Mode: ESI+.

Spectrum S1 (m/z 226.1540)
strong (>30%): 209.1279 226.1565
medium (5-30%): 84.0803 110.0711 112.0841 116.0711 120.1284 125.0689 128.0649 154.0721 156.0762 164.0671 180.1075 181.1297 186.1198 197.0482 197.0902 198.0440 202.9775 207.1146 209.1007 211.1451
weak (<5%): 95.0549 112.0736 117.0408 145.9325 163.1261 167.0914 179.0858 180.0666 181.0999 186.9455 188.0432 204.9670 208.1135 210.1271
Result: Losses from the precursor: NH3 to 209.1279. Candidate ion formulas, none certain: C11H20N3O2+ (score 0.96, explains 46%). If right, neutral C11H19N3O2, [M+H]+. If C11H20N3O2+: main product ions: 209.1279 C11H17N2O2+, 156.0762 C6H10N3O2+, 125.0689 C6H9N2O+, 116.0711 C5H10NO2+, 110.0711 C5H8N3+, 84.0803 C5H10N+. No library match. Elutes at 0.7 min.

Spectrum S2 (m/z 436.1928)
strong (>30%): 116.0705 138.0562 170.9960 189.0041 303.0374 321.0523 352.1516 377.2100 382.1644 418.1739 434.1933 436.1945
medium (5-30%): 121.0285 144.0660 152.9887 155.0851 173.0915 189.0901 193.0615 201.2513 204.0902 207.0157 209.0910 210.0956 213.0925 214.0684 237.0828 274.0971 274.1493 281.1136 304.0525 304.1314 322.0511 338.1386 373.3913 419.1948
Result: Fragments with one fitting formula: 155.0851 C12H11+, 116.0705 C5H10NO2+. No confident formula. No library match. Elutes at 0.7 min.

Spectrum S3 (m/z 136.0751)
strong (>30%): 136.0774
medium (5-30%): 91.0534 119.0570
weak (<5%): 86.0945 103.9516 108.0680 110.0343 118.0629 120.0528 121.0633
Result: Losses from the precursor: CH3NO to 91.0534. Fragments with one fitting formula: 86.0945 C5H12N+. No confident formula. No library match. Elutes at 0.5 min.

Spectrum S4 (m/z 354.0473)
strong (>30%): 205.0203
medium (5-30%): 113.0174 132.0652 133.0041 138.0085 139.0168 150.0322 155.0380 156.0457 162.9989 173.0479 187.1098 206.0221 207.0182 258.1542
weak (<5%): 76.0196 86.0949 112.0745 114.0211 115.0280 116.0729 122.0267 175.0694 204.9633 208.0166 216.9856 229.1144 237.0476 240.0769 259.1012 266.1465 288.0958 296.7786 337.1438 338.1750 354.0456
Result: Tentatively Famotidine sulfoxide, NC(N)=Nc1nc(CS(=O)CCC(N)=NS(N)(=O)=O)cs1 (C8H15N7O3S3, [M+H]+). Elutes at 0.7 min.
Candidates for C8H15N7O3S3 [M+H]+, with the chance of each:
Famotidine sulfoxide, NC(N)=Nc1nc(CS(=O)CCC(N)=NS(N)(=O)=O)cs1 (0.68)
other (0.32)
Fragment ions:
m/z 113.0174 C4H5N2S+
m/z 139.0168 C2H7N2O3S+
m/z 150.0322 C3H8N3O2S+
m/z 155.0380 C5H7N4S+
m/z 162.9989 C4H7N2OS2+
m/z 173.0479 C5H9N4OS+
m/z 205.0203 C5H9N4OS2+
m/z 354.0456 C8H16N7O3S3+ (precursor)

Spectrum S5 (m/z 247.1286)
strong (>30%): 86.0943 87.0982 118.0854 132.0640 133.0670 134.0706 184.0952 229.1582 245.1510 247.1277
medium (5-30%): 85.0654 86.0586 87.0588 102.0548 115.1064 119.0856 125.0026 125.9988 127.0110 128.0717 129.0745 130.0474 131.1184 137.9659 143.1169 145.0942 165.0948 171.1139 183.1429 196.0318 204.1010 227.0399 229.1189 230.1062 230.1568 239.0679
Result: Best ion formula, uncertain: C10H19N2O5+. A better scan would help confirm this. Elutes at 0.8 min.

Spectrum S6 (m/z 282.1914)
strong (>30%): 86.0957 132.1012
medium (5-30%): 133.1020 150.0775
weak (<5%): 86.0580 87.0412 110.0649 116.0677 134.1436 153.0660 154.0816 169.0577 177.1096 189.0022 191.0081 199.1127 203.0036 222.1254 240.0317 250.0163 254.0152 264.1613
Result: Ion C12H28NO6+, likely [M+H]+ of C12H27NO6; structure open. A better scan would help confirm this. Elutes at 0.6 min.
Candidates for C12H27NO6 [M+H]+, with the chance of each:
OCCOCCOCCOCCN(CCO)CCO (0.13)
OCCOCCNCCOCCOCCOCCO (0.05)
other (0.82)
Fragment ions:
m/z 86.0957 C5H12N+
m/z 132.1012 C6H14NO2+

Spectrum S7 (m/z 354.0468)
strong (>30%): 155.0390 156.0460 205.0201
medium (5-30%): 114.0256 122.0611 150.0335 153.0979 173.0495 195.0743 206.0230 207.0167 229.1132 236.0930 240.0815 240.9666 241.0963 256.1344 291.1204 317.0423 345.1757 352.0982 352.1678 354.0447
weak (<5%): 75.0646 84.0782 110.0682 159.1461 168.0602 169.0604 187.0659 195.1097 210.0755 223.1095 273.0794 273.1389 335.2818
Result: [M+H]+ of C8H15N7O3S3, probably Famotidine sulfoxide, NC(N)=Nc1nc(CS(=O)CCC(N)=NS(N)(=O)=O)cs1. Elutes at 0.7 min.
Candidates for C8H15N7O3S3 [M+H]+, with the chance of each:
Famotidine sulfoxide, NC(N)=Nc1nc(CS(=O)CCC(N)=NS(N)(=O)=O)cs1 (0.73)
other (0.27)
Fragment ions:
m/z 168.0602 C4H14N3S2+
m/z 205.0201 C5H9N4OS2+ (*S(=O)Cc1csc(N=C(N)N)n1)
m/z 240.9666 C7H5N4S3+
m/z 354.0447 C8H16N7O3S3+ (precursor)

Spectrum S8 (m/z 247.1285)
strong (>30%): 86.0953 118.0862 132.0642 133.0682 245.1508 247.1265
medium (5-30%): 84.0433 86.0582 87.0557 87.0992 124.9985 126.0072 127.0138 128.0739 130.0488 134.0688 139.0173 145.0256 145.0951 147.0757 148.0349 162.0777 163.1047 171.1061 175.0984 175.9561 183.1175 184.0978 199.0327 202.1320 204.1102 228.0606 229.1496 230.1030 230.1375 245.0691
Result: Best ion formula, uncertain: C10H19N2O5+. Elutes at 0.8 min.
Candidates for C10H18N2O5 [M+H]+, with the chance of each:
2-amino-5-[[(1S)-1-carboxybutyl]amino]-5-oxopentanoic acid, CCCC(NC(=O)CCC(N)C(=O)O)C(=O)O (0.32)
gamma-glutamylvaline, CC(C)C(NC(=O)CCC(N)C(=O)O)C(=O)O (0.26)
other (0.42)
Fragment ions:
m/z 84.0433 C4H6NO+
m/z 86.0582 C4H8NO+
m/z 86.0953 C5H12N+
m/z 87.0557 C3H7N2O+
m/z 118.0862 C5H12NO2+
m/z 124.9985 C4HN2O3+
m/z 127.0138 C4H3N2O3+
m/z 130.0488 C5H8NO3+
m/z 132.0642 C5H10NO3+
m/z 145.0951 C6H13N2O2+
m/z 147.0757 C5H11N2O3+
m/z 230.1030 C10H16NO5+ (NH3 lost)
m/z 247.1265 C10H19N2O5+ (precursor)

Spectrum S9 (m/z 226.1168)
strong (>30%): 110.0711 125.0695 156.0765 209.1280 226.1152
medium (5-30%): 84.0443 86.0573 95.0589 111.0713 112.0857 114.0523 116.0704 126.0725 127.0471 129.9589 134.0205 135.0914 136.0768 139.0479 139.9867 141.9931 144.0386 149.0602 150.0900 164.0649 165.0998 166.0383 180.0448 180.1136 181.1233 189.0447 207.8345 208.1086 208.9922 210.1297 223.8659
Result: Ion C10H16N3O3+, likely [M+H]+ of C10H15N3O3; structure open. A better scan would help confirm this. Elutes at 0.7 min.
Fragment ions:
m/z 84.0443 C4H6NO+
m/z 95.0589 C5H7N2+
m/z 110.0711 C5H8N3+
m/z 112.0857 C5H10N3+
m/z 116.0704 C5H10NO2+
m/z 125.0695 C6H9N2O+
m/z 135.0914 C8H11N2+ (C2H5NO3 lost)
m/z 144.0386 C4H6N3O3+ (C6H10 lost)
m/z 149.0602 C9H9O2+ (CH7N3O lost)
m/z 150.0900 C9H12NO+ (CH4N2O2 lost)
m/z 156.0765 C6H10N3O2+ (C4H6O lost)
m/z 165.0998 C9H13N2O+ (CH3NO2 lost)
m/z 180.1136 C9H14N3O+ (CH2O2 lost)
m/z 208.1086 C10H14N3O2+ (H2O lost)
m/z 226.1152 C10H16N3O3+ (precursor)

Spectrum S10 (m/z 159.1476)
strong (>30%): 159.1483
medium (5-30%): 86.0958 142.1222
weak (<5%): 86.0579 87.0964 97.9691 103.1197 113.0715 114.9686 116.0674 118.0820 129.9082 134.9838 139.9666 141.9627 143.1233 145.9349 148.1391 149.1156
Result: Ion C8H19N2O+, likely [M+H]+ of C8H18N2O; structure open. A better scan would help confirm this. Elutes at 0.6 min.
Candidates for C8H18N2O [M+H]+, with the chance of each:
C3:0 Cadaverine, CCC(=O)NCCCCCN (0.16)
other (0.84)
Fragment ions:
m/z 86.0958 C5H12N+ (C3H7NO lost)
m/z 142.1222 C8H16NO+ (NH3 lost)
m/z 159.1483 C8H19N2O+ (precursor)

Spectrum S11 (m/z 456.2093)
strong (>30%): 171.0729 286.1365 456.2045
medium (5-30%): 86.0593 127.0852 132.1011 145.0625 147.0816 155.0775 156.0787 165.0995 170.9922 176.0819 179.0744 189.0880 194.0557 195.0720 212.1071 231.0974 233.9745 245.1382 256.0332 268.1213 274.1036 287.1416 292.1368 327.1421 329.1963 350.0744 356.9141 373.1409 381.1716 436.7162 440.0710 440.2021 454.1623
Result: Losses from the precursor: C12H20O10 to 132.1011. Fragments with one fitting formula: 86.0593 C4H8NO+. No confident formula. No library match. Elutes at 0.7 min.

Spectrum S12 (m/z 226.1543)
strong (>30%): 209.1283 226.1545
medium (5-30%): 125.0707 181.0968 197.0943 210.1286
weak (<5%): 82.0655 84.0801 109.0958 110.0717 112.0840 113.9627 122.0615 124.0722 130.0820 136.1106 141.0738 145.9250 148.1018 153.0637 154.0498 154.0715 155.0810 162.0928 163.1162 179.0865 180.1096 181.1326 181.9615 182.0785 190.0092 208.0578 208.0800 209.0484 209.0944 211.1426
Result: Best ion formula, uncertain: C11H20N3O2+. Elutes at 0.7 min.
Fragment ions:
m/z 84.0801 C5H10N+
m/z 125.0707 C6H9N2O+
m/z 153.0637 C7H9N2O2+ (C4H11N lost)
m/z 181.0968 C9H13N2O2+ (C2H7N lost)
m/z 181.1326 C10H17N2O+ (CH3NO lost)
m/z 209.1283 C11H17N2O2+ (NH3 lost)
m/z 226.1545 C11H20N3O2+ (precursor)

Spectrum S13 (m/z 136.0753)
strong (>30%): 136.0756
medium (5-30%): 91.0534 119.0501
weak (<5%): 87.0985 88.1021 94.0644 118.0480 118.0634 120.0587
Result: Composition C8H10NO+; not identified further. A better scan would help confirm this. Elutes at 0.6 min.
Fragment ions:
m/z 91.0534 C7H7+ (CH3NO lost)
m/z 94.0644 C6H8N+ (C2H2O lost)
m/z 118.0634 C8H8N+ (H2O lost)
m/z 136.0756 C8H10NO+ (precursor)

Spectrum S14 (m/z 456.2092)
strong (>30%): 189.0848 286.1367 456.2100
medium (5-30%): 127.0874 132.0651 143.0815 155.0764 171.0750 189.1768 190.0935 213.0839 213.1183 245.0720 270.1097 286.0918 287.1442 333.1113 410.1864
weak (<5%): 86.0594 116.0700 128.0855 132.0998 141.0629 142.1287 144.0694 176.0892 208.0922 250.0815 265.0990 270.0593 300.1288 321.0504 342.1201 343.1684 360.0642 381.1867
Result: Fragments with one fitting formula: 132.0651 C5H10NO3+, 116.0700 C5H10NO2+, 86.0594 C4H8NO+. No confident formula. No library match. Elutes at 0.7 min.

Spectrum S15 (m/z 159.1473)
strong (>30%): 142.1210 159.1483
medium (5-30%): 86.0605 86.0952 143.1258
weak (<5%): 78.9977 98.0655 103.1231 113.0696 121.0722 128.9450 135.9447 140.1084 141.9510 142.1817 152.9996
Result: Ion C8H19N2O+, likely [M+H]+ of C8H18N2O; structure open. A better scan would help confirm this. Elutes at 0.6 min.
Candidates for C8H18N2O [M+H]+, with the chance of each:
C3:0 Cadaverine, CCC(=O)NCCCCCN (0.14)
other (0.86)
Fragment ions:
m/z 86.0605 C4H8NO+ (C4H11N lost)
m/z 86.0952 C5H12N+ (C3H7NO lost)
m/z 103.1231 C5H15N2+ (C3H4O lost)
m/z 142.1210 C8H16NO+ (NH3 lost)
m/z 159.1483 C8H19N2O+ (precursor)

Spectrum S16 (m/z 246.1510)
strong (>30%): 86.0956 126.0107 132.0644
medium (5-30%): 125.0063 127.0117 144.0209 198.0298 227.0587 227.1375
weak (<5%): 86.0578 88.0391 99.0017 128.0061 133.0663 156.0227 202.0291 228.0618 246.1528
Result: Fragments with one fitting formula: 86.0956 C5H12N+. Possible markers: 86.0956 (leucine or isoleucine immonium). No confident formula. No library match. Elutes at 0.8 min.

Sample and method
Source: Homo sapiens
MS platform: maXis
Study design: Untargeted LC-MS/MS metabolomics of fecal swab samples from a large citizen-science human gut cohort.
Clinical group: unhealthy (not otherwise specified)
Material: feces
Extract: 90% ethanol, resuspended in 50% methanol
Study: AmericanGut3K dataset
Tags: Fecal
